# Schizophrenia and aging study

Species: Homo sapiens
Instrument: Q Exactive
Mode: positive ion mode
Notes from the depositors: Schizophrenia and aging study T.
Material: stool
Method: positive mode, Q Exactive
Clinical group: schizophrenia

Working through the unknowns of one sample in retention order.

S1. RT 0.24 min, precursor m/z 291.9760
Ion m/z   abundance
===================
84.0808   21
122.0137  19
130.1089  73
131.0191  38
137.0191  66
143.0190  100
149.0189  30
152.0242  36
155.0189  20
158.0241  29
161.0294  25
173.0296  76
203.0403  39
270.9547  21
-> Small ions: 84.0808 C5H10N+. Often a marker: 84.0808 (lysine or pipecolate immonium); isomers are possible. No confident formula. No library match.

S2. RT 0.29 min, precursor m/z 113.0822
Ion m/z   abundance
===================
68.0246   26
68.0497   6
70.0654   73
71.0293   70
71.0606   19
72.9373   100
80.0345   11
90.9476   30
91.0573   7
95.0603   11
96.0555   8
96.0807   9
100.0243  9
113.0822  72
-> C4H9N4+; most likely C4H8N4 as [M+H]+. No structure assigned.

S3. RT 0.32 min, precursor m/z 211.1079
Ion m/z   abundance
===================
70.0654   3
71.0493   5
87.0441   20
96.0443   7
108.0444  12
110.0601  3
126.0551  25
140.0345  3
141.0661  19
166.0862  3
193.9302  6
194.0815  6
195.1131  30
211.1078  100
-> The ion is C10H15N2O3+.
Peaks: m/z 211.1078 precursor; m/z 194.0815 C10H12NO3+ loss of NH3; m/z 166.0862 C9H12NO2+ loss of CH3NO; m/z 141.0661 C6H9N2O2+ loss of C4H6O; m/z 140.0345 C6H6NO3+ loss of C4H9N; m/z 126.0551 C6H8NO2+ loss of C4H7NO; m/z 110.0601 C6H8NO+; m/z 108.0444 C6H6NO+; m/z 96.0443 C5H6NO+; m/z 87.0441 C4H7O2+; m/z 71.0493 C4H7O+; m/z 70.0654 C4H8N+

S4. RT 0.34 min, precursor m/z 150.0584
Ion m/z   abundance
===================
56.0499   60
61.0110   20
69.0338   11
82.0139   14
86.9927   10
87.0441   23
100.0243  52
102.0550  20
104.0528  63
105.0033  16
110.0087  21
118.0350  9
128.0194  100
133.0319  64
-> C5H11NO2S, seen as [M+H]+; assigned to Methionine, CSCCC(N)C(=O)O. Likely class: Carboxylic acids and derivatives.
Possible structures for C5H11NO2S [M+H]+ (probability): Methionine, CSCCC(N)C(=O)O: 0.90; not listed: 0.10
Peaks: m/z 133.0319 C5H9O2S+ loss of NH3; m/z 104.0528 C4H10NS+ loss of CH2O2; m/z 102.0550 C4H8NO2+ loss of CH4S; m/z 87.0441 C4H7O2+ loss of CH5NS; m/z 69.0338 C4H5O+ loss of CH7NOS; m/z 61.0110 C2H5S+ loss of C3H7NO2; m/z 56.0499 C3H6N+ loss of C2H6O2S

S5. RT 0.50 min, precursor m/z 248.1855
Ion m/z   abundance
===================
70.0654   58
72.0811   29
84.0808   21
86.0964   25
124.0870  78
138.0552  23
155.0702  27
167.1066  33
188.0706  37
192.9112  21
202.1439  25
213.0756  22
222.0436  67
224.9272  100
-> Best ion formula, uncertain: C12H26NO4+.

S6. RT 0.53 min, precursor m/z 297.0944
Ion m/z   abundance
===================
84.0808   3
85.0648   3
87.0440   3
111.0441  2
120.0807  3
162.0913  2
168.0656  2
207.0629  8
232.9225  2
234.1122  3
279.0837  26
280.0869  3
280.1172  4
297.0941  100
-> Precursor loses H2O to 279.0837. Small ions: 168.0656 C8H10NO3+, 120.0807 C8H10N+, 111.0441 C6H7O2+, 87.0440 C4H7O2+, 85.0648 C5H9O+, 84.0808 C5H10N+. No confident formula. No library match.

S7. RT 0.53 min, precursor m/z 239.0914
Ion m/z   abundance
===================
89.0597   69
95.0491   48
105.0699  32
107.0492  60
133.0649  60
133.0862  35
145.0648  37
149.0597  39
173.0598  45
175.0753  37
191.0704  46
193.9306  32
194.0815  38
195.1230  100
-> Precursor loses CH2O2 + H2O to 175.0753, C5H8O4 to 107.0492. Small ions: 133.0862 C6H13O3+, 107.0492 C7H7O+, 105.0699 C8H9+, 95.0491 C6H7O+, 89.0597 C4H9O2+. Often a marker: 133.0862 (polyethylene glycol unit), 89.0597 (polyethylene glycol unit); isomers are possible. No confident formula. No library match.

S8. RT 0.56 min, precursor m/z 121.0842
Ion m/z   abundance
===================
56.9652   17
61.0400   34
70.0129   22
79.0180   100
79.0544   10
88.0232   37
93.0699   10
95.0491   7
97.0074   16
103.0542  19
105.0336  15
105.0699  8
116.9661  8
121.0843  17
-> Best ion formula, uncertain: C8H10N+. The selected precursor is its M+1 isotope peak.

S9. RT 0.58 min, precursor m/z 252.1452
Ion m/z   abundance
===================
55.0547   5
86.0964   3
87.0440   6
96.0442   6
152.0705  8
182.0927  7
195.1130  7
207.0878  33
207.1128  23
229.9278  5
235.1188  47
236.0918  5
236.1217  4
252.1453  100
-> C11H18N5O2+; most likely C11H14N4O2 as [M+NH4]+. No structure assigned.
Peaks: m/z 252.1453 precursor; m/z 235.1188 C11H15N4O2+ loss of NH3; m/z 207.0878 C9H11N4O2+ loss of C2H7N; m/z 195.1130 C10H15N2O2+ loss of CH3N3; m/z 182.0927 C8H12N3O2+ loss of C3H6N2; m/z 152.0705 C8H10NO2+; m/z 96.0442 C5H6NO+; m/z 87.0440 C4H7O2+; m/z 86.0964 C5H12N+; m/z 55.0547 C4H7+

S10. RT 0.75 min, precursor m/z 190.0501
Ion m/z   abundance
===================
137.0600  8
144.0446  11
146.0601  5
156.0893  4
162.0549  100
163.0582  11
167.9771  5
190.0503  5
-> C10H8NO3+; most likely C10H7NO3 as [M+H]+. No structure assigned. This scan alone may not settle the call.
Peaks: m/z 190.0503 precursor; m/z 162.0549 C9H8NO2+ loss of CO; m/z 146.0601 C9H8NO+ loss of CO2; m/z 144.0446 C9H6NO+ loss of CH2O2

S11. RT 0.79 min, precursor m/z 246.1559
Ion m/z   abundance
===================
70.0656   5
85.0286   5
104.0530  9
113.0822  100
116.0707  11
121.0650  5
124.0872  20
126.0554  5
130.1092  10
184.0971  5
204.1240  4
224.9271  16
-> Small ions: 124.0872 C6H10N3+, 121.0650 C8H9O+, 113.0822 C4H9N4+. Formula candidates: C9H20N5O3+, score 0.29. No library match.

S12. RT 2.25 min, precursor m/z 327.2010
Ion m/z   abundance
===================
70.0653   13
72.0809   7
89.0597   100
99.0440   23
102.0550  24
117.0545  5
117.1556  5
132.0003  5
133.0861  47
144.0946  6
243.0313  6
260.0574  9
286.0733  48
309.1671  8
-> Small ions: 133.0861 C6H13O3+, 117.0545 C5H9O3+, 102.0550 C4H8NO2+, 99.0440 C5H7O2+, 89.0597 C4H9O2+, 72.0809 C4H10N+, 70.0653 C4H8N+. Often a marker: 133.0861 (polyethylene glycol unit), 89.0597 (polyethylene glycol unit); isomers are possible. No confident formula. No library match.

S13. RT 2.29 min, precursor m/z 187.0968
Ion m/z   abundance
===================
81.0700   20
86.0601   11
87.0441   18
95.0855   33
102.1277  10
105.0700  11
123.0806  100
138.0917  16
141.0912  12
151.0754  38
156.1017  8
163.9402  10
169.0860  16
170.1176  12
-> C9H15O4+; most likely C9H14O4 as [M+H]+. No structure assigned.
Peaks: m/z 169.0860 C9H13O3+ loss of H2O; m/z 151.0754 C9H11O2+ loss of 2 H2O; m/z 141.0912 C8H13O2+ loss of CH2O2; m/z 123.0806 C8H11O+ loss of CH2O2 + H2O; m/z 105.0700 C8H9+ loss of CH6O4; m/z 95.0855 C7H11+ loss of C2H4O4; m/z 87.0441 C4H7O2+; m/z 81.0700 C6H9+

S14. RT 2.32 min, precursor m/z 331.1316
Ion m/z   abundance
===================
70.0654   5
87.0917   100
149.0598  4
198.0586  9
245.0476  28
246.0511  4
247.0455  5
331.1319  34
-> Formula candidates: C14H23N2O5S+, score 0.89. The first would be C14H22N2O5S as [M+H]+. Under C14H23N2O5S+: main product ions: 245.0476 C10H13O5S+, 198.0586 C9H12NO2S+, 149.0598 C9H9O2+, 87.0917 C4H11N2+, 70.0654 C4H8N+. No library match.

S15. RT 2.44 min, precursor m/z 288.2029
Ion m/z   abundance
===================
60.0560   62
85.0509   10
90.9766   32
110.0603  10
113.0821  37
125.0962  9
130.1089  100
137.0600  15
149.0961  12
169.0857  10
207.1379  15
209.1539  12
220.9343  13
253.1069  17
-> Formula candidates: C12H26N5O3+, score 0.80. The first would be C12H25N5O3 as [M+H]+. Under C12H26N5O3+: fragments: 169.0857 C9H13O3+, 137.0600 C8H9O2+, 125.0962 C8H13O+, 113.0821 C4H9N4+, 110.0603 C6H8NO+. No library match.

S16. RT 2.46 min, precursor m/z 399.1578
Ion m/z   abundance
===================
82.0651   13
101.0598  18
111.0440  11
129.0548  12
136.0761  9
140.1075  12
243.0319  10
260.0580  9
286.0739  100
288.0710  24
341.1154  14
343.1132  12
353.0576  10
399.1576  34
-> Formula candidates: C21H24ClN4O2+, score 0.63. The first would be C21H23ClN4O2 as [M+H]+. Under C21H24ClN4O2+: main product ions: 341.1154 C18H18ClN4O+, 286.0739 C15H13ClN3O+, 260.0580 C13H11ClN3O+, 243.0319 C13H8ClN2O+, 140.1075 C8H14NO+, 136.0761 C8H10NO+, 101.0598 C5H9O2+, 82.0651 C5H8N+. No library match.

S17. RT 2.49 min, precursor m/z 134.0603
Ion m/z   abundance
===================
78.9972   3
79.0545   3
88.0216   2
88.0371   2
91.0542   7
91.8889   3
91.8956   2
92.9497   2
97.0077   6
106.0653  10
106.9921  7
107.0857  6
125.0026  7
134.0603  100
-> The ion is C8H8NO+.

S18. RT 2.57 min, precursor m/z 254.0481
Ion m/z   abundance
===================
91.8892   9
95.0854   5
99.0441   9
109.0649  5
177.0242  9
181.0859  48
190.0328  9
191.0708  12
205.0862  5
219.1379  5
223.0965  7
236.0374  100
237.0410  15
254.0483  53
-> Precursor loses H2O to 236.0374. Small ions: 109.0649 C7H9O+, 99.0441 C5H7O2+. No confident formula. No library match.

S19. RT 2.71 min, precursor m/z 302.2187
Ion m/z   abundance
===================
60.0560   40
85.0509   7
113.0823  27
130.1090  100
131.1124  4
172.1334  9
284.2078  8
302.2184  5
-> Formula candidates: C13H28N5O3+, score 0.87. The first would be C13H27N5O3 as [M+H]+. Under C13H28N5O3+: main product ions: 284.2078 C13H26N5O2+, 172.1334 C9H18NO2+, 113.0823 C4H9N4+. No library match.

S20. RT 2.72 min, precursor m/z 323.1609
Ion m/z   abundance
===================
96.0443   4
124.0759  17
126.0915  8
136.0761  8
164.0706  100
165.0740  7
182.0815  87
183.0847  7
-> Best ion formula, uncertain: C16H23N2O5+.
Peaks: m/z 182.0815 C9H12NO3+; m/z 164.0706 C9H10NO2+; m/z 136.0761 C8H10NO+; m/z 126.0915 C7H12NO+; m/z 124.0759 C7H10NO+; m/z 96.0443 C5H6NO+

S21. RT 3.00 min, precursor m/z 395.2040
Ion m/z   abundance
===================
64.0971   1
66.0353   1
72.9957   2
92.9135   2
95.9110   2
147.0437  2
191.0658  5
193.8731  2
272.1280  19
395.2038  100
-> The ion is C19H32NaO7+. Another ion of the same compound would help confirm this.

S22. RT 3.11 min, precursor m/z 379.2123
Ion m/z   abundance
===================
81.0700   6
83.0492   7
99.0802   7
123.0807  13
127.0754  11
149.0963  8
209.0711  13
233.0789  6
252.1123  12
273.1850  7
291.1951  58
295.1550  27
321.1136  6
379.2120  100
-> Formula candidates: C22H27N4O2+, score 0.52; C21H31O6+, score 0.47. The first would be C22H26N4O2 as [M+H]+. Under C22H27N4O2+: peaks explained: 295.1550 C17H19N4O+, 273.1850 C18H25O2+, 252.1123 C15H14N3O+, 209.0711 C13H9N2O+, 149.0963 C10H13O+, 127.0754 C7H11O2+, 123.0807 C8H11O+, 99.0802 C6H11O+, 83.0492 C5H7O+, 81.0700 C6H9+. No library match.

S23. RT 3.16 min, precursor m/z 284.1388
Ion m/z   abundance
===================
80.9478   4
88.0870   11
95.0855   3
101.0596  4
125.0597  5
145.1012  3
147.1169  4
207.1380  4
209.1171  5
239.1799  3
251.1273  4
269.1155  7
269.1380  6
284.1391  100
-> Small ions: 147.1169 C11H15+, 145.1012 C11H13+, 125.0597 C7H9O2+, 101.0596 C5H9O2+, 95.0855 C7H11+, 88.0870 C3H10N3+. No confident formula. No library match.

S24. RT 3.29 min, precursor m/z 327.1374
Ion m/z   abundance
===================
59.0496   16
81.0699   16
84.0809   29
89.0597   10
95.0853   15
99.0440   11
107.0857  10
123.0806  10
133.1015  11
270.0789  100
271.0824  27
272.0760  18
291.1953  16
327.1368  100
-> [M+H]+ of C18H19ClN4; best candidate, uncertain: Clozapine, CN1CCN(C2=Nc3cc(Cl)ccc3Nc3ccccc32)CC1.
Possible structures for C18H19ClN4 [M+H]+ (probability): Clozapine, CN1CCN(C2=Nc3cc(Cl)ccc3Nc3ccccc32)CC1: 0.70; not listed: 0.30
Peaks: m/z 327.1368 precursor; m/z 270.0789 C15H13ClN3+ loss of C3H7N; m/z 133.1015 C10H13+; m/z 107.0857 C8H11+; m/z 95.0853 C7H11+; m/z 84.0809 C5H10N+; m/z 81.0699 C6H9+

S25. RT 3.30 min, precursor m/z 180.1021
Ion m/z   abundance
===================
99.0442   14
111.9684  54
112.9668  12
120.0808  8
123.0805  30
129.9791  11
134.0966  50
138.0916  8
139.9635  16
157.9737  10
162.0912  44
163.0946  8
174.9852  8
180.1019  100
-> C10H14NO2+; most likely C10H13NO2 as [M+H]+. No structure assigned.
Peaks: m/z 180.1019 precursor; m/z 162.0912 C10H12NO+ loss of H2O; m/z 138.0916 C8H12NO+ loss of C2H2O; m/z 134.0966 C9H12N+ loss of CH2O2; m/z 123.0805 C8H11O+ loss of C2H3NO; m/z 120.0808 C8H10N+ loss of C2H4O2; m/z 99.0442 C5H7O2+ loss of C5H7N

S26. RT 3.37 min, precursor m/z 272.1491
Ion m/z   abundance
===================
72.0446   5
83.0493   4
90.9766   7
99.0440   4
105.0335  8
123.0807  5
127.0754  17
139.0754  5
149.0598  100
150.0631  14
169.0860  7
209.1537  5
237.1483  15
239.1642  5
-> [M+NH4]+ of C13H18O5; best candidate, uncertain: 2-[2-(2-hydroxyethoxy)ethoxy]ethyl benzoate, O=C(OCCOCCOCCO)c1ccccc1. Likely class: Benzene and substituted derivatives.
Possible structures for C13H18O5 [M+NH4]+ (probability): 2-[2-(2-hydroxyethoxy)ethoxy]ethyl benzoate, O=C(OCCOCCOCCO)c1ccccc1: 0.54; not listed: 0.46
Peaks: m/z 169.0860 C9H13O3+; m/z 149.0598 C9H9O2+; m/z 139.0754 C8H11O2+; m/z 127.0754 C7H11O2+; m/z 123.0807 C8H11O+; m/z 105.0335 C7H5O+; m/z 99.0440 C5H7O2+; m/z 83.0493 C5H7O+

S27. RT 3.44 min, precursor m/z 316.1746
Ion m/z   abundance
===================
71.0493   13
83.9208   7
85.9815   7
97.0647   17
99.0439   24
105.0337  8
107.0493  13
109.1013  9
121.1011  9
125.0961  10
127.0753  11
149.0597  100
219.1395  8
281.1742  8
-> C15H26NO6+; most likely C15H22O6 as [M+NH4]+. No structure assigned. This scan alone may not settle the call.
Possible structures for C15H22O6 [M+NH4]+ (probability): 2-[2-[2-(2-hydroxyethoxy)ethoxy]ethoxy]ethyl benzoate, O=C(OCCOCCOCCOCCO)c1ccccc1: 0.29; not listed: 0.71
Peaks: m/z 149.0597 C9H9O2+; m/z 127.0753 C7H11O2+; m/z 125.0961 C8H13O+; m/z 121.1011 C9H13+; m/z 109.1013 C8H13+; m/z 107.0493 C7H7O+; m/z 105.0337 C7H5O+; m/z 99.0439 C5H7O2+; m/z 97.0647 C6H9O+; m/z 71.0493 C4H7O+

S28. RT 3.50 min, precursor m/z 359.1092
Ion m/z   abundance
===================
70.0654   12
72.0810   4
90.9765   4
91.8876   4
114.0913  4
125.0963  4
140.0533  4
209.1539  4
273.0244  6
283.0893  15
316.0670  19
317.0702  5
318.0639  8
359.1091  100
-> The ion is C18H20ClN4S+. This scan alone may not settle the call.

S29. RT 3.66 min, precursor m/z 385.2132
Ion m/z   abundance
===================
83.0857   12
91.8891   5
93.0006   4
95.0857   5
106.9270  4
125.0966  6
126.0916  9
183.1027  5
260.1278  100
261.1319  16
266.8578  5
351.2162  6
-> Small ions: 126.0916 C7H12NO+, 125.0966 C8H13O+, 95.0857 C7H11+, 83.0857 C6H11+. Formula candidates: C22H29N2O4+, score 0.08. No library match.
